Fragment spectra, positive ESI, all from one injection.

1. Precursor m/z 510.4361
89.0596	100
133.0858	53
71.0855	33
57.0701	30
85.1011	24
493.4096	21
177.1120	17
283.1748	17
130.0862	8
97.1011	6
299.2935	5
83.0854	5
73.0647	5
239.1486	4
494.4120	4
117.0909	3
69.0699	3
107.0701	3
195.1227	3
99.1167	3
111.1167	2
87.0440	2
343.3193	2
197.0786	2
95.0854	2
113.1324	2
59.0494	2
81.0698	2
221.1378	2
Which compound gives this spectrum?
Peaks explained: 493.4096 C27H57O7+, 85.1011 C6H13+, 71.0855 C5H11+, 57.0701 C4H9+. Tentatively CCCCCCCCCCCCCCCOCCOCCOCCOCCOCCOCCO or a related isomer (C27H56O7, [M+NH4]+). Class: Organooxygen compounds. tR 8.4 min.
Ranked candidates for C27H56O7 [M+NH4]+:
- CCCCCCCCCCCCCCCOCCOCCOCCOCCOCCOCCO: 56%
- none of these: 44%

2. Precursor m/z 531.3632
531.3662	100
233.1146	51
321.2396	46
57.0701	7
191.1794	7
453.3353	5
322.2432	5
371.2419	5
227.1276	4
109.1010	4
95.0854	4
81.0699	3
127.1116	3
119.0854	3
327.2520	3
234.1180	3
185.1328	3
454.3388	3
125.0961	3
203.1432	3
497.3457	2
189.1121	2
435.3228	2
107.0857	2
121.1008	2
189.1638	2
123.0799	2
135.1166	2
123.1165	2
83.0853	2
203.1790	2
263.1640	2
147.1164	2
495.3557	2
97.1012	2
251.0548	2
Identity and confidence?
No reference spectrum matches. No formula scored well. Small ions: 109.1010 C8H13+, 95.0854 C7H11+, 57.0701 C4H9+. tR 8.4 min.

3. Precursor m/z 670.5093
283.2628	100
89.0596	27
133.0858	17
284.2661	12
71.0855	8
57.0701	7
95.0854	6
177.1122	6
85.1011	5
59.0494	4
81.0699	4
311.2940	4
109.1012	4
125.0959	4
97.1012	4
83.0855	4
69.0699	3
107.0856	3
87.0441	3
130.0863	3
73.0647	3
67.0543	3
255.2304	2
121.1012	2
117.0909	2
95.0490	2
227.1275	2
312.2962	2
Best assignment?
Fragment formulas: 283.2628 C18H35O2+, 133.0858 C6H13O3+, 95.0854 C7H11+, 89.0596 C4H9O2+, 71.0855 C5H11+, 57.0701 C4H9+. [M+NH4]+ of C34H68O11; probably CCCCCCCCCCCCCCCC(=O)OCCOCCOCCOCCOCCOCCOCCOCCOCCO or a near isomer. tR 8.4 min.
Ranked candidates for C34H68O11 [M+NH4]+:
- CCCCCCCCCCCCCCCC(=O)OCCOCCOCCOCCOCCOCCOCCOCCOCCO: 73%
- none of these: 27%

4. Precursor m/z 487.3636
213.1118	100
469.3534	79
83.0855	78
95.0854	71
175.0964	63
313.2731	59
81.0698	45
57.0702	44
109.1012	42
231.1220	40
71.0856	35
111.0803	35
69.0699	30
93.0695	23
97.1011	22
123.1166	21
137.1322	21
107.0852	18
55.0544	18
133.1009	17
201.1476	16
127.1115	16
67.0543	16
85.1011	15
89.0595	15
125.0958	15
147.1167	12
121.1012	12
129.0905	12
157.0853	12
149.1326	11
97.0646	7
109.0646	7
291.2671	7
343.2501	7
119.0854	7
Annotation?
Best ion formula, uncertain: C27H51O7+. tR 8.5 min.

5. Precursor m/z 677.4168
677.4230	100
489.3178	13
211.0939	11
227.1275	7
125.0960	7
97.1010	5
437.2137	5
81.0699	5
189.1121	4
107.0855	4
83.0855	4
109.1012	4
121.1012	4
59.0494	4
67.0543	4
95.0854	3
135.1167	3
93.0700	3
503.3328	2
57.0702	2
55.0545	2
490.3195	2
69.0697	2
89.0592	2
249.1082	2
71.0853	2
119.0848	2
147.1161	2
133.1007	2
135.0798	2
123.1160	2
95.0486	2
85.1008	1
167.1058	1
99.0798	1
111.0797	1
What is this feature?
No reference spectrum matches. No formula scored well. Small ions: 125.0960 C8H13O+, 97.1010 C7H13+, 81.0699 C6H9+. tR 8.5 min.

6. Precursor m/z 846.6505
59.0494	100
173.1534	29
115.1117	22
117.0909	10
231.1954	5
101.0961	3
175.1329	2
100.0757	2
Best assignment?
C43H92NO14+; most likely C43H88O14 as [M+NH4]+. No structure assigned. Class: Organooxygen compounds. This scan alone may not settle the call. tR 8.4 min.
Ranked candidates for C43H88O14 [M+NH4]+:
- CCCCCCCCCCCCOCC(C)OCC(C)OCC(C)OCC(C)OCC(C)OCCOCCOCCOCCOCCOCCOCCOCCO (in silico): 10%
- none of these: 90%

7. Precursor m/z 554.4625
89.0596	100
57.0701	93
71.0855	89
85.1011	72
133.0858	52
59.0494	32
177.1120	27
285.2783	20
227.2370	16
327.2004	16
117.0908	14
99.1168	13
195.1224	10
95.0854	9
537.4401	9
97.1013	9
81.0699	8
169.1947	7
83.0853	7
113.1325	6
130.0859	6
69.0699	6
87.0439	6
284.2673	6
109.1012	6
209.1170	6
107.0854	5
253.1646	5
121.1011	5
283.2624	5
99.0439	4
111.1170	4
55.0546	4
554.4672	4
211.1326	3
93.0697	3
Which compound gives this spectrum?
Main product ions: 85.1011 C6H13+, 71.0855 C5H11+, 59.0494 C3H7O+, 57.0701 C4H9+. Tentatively CCCCCCCCCCCCCCCOCCOCCOCCOCCOCCOCCOCCO or a related isomer (C29H60O8, [M+NH4]+). Class: Organooxygen compounds. tR 8.4 min.
Ranked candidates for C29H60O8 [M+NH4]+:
- CCCCCCCCCCCCCCCOCCOCCOCCOCCOCCOCCOCCO: 61%
- none of these: 39%

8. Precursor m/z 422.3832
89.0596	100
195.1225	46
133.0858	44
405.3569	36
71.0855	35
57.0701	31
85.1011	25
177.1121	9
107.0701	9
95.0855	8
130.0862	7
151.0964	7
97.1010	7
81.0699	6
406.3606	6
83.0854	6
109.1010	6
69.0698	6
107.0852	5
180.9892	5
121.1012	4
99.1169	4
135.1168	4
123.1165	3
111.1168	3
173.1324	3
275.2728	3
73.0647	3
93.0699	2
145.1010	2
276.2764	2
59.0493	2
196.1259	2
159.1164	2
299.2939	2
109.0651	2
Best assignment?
Assigned ions: 405.3569 C23H49O5+, 195.1225 C8H19O5+, 71.0855 C5H11+. Tentatively 2-[2-[2-(2-pentadecoxyethoxy)ethoxy]ethoxy]ethanol, CCCCCCCCCCCCCCCOCCOCCOCCOCCO or a related isomer (C23H48O5, [M+NH4]+). tR 8.5 min.
Ranked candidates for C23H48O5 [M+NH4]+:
- 2-[2-[2-(2-pentadecoxyethoxy)ethoxy]ethoxy]ethanol, CCCCCCCCCCCCCCCOCCOCCOCCOCCO: 69%
- none of these: 31%

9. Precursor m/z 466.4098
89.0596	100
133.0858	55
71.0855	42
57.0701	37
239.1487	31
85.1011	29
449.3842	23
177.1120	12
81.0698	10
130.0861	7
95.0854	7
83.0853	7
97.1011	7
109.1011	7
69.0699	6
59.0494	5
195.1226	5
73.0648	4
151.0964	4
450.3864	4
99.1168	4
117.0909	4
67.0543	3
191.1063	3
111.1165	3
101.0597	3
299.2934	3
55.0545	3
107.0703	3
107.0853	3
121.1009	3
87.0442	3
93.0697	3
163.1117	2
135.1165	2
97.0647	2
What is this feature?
Fragments: 449.3842 C25H53O6+, 239.1487 C10H23O6+, 85.1011 C6H13+, 81.0698 C6H9+, 71.0855 C5H11+, 57.0701 C4H9+. Tentatively CCCCCCCCCCCCCCCOCCOCCOCCOCCOCCO or a related isomer (C25H52O6, [M+NH4]+). tR 8.4 min.
Ranked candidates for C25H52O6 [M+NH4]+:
- CCCCCCCCCCCCCCCOCCOCCOCCOCCOCCO: 53%
- none of these: 47%

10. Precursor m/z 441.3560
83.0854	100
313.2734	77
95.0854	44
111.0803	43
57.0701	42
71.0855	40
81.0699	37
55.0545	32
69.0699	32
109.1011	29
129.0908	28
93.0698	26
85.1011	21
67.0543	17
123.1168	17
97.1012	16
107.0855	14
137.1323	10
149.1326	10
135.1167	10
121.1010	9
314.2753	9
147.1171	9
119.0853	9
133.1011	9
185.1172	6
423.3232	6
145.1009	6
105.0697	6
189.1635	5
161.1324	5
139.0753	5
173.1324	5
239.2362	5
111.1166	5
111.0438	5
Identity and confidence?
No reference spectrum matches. Formula candidates: C26H49O5+ (100% of fragment height). The first would be C26H48O5 as [M+H]+. Assuming C26H49O5+: fragment formulas: 313.2734 C19H37O3+, 95.0854 C7H11+, 83.0854 C6H11+. tR 8.5 min.

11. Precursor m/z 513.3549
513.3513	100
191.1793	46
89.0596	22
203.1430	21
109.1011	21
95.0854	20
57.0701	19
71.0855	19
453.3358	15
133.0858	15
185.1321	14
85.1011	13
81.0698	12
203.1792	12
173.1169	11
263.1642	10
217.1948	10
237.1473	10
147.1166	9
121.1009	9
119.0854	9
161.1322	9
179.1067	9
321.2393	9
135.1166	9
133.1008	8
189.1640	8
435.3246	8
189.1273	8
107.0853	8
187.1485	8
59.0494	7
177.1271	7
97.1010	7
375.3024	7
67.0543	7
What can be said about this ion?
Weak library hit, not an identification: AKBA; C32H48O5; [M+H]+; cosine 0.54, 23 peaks. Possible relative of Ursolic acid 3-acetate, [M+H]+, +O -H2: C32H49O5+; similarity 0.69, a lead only. No formula scored well. Small ions: 109.1011 C8H13+, 95.0854 C7H11+, 89.0596 C4H9O2+. tR 8.4 min.

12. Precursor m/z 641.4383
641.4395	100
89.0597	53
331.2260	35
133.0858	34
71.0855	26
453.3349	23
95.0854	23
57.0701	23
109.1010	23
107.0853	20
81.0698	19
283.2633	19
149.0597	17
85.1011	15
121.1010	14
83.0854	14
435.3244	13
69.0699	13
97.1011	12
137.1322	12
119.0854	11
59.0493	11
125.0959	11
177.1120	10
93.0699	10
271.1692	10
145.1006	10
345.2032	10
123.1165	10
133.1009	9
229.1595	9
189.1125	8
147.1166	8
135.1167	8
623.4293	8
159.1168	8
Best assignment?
Main product ions: 331.2260 C21H31O3+, 71.0855 C5H11+. Best ion formula, uncertain: C37H62NaO7+. tR 8.4 min.

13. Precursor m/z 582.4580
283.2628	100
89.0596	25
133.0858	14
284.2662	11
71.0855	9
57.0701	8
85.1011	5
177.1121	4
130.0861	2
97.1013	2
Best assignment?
Peaks explained: 283.2628 C18H35O2+, 133.0858 C6H13O3+, 89.0596 C4H9O2+, 71.0855 C5H11+. [M+NH4]+ of C30H60O9; probably CCCCCCCCCCCCCCCC(=O)OCCOCCOCCOCCOCCOCCOCCO or a near isomer. tR 8.4 min.
Ranked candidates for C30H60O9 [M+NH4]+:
- CCCCCCCCCCCCCCCC(=O)OCCOCCOCCOCCOCCOCCOCCO: 71%
- none of these: 29%

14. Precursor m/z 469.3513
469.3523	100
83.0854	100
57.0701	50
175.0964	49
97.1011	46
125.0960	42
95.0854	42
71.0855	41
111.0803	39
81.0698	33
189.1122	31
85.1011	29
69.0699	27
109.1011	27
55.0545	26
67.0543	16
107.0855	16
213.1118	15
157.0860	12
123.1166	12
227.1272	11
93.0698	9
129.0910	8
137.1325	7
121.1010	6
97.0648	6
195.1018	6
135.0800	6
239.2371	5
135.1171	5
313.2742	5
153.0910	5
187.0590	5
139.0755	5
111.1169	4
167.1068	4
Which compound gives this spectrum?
Main product ions: 175.0964 C8H15O4+, 83.0854 C6H11+, 57.0701 C4H9+. Best ion formula, uncertain: C27H49O6+. Class: Glycerolipids. tR 8.3 min.

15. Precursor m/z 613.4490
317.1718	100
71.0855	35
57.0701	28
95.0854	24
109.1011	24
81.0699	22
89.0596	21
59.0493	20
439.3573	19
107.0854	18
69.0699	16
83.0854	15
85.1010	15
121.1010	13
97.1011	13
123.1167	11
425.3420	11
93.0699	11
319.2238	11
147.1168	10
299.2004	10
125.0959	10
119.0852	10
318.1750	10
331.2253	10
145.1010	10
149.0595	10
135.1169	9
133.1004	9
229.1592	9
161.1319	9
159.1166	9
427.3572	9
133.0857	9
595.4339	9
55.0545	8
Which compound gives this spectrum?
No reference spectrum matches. No formula scored well. Small ions: 95.0854 C7H11+, 71.0855 C5H11+, 57.0701 C4H9+. tR 8.5 min.

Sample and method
Source given for the study: built environment
Instrument: Q Exactive
Sample metadata: surface location: floor_addIfOfficeOrLab; method: C18 positive ESI Q Exactive Plus; material: cloth surface swab; extract: 50% ethanol; setting: office building
Project: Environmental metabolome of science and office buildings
